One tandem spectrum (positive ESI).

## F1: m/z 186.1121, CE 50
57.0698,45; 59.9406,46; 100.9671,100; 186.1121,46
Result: Composition C9H16NO3+; not identified further. A better scan would help confirm this. Some main peaks are unassigned, so the spectrum may be mixed. The spectrum may be mixed. Elutes at 406 s.

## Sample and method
Sample origin: Homo sapiens (uninfected)
Acquired on: Thermo Orbitrap Exploris 240
Health: uninfected
Treatment: vehicle (DMSO)
Material: red blood cells
Time: 8 h
Sample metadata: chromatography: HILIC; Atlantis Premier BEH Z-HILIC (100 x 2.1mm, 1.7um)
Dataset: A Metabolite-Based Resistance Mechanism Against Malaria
